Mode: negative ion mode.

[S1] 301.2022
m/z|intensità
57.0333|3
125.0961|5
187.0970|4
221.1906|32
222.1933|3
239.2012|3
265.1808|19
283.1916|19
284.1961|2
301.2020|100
Precursor loses H2O to 283.1916, 2 H2O to 265.1808. Collision energy 27.5.

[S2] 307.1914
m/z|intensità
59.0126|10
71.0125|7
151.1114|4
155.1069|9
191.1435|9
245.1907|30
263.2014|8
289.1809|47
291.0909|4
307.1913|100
Precursor loses H2O to 289.1809, CO2 to 263.2014. Collision energy 27.5.

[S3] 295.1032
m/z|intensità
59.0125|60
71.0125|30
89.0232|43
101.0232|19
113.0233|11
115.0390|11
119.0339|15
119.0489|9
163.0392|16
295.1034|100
Ion formula probably C11H19O9-. The call may need more than this one scan. Collision energy 27.5.

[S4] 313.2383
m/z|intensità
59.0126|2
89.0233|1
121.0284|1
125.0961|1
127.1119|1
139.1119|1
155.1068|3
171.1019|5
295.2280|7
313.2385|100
Ion formula probably C18H33O4-. The call may need more than this one scan. Collision energy 27.5.

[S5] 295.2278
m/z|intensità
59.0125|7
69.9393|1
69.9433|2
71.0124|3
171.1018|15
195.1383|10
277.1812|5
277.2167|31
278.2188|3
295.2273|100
Ion formula probably C18H31O3-. The call may need more than this one scan. Collision energy 27.5.

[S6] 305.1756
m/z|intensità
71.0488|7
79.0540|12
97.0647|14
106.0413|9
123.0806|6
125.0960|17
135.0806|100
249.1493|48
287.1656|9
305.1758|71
Small ions: 106.0413 C5H4N3-. Collision energy 27.5.

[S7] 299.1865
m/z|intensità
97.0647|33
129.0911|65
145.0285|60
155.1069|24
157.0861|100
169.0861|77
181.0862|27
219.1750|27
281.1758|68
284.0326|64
Precursor loses H2O to 281.1758. Collision energy 27.5.

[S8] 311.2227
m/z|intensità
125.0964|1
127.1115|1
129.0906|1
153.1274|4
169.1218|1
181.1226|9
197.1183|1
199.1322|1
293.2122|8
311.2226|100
Ion formula probably C18H31O4-. The call may need more than this one scan. Collision energy 27.5.

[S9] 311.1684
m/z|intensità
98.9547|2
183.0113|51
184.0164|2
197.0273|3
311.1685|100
Ion formula probably C17H27O3S-. The call may need more than this one scan. Collision energy 27.5.

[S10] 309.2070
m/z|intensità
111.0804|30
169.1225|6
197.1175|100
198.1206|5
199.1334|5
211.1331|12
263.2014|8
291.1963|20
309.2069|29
Ion formula probably C18H29O4-. The call may need more than this one scan. Collision energy 27.5.

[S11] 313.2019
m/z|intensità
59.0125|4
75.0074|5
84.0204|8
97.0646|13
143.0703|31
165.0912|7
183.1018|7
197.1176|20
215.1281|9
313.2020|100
Ion formula probably C17H29O5-. The call may need more than this one scan. Collision energy 27.5.

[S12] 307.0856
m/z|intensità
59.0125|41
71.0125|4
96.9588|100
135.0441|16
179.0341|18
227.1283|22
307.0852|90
Ion formula probably C12H19O7S-. The call may need more than this one scan. Collision energy 27.5.

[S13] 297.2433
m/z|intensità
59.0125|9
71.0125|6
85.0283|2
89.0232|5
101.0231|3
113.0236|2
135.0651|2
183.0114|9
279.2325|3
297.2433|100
Ion formula C18H33O3-; adduct and structure open. Collision energy 27.5.

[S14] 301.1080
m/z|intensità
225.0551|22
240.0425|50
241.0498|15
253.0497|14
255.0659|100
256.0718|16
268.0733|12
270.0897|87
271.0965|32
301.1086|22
Precursor loses C2H6O to 255.0659. Collision energy 27.5.

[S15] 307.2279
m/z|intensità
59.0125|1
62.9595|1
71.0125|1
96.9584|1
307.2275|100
Ion formula probably C19H31O3-. Collision energy 27.5.

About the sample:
Organism listed for the study: Lonicera japonica
Instrument: Q Exactive
Title: Reference metabolome of Lonicera japonica, several tissues, redundant spectra removed
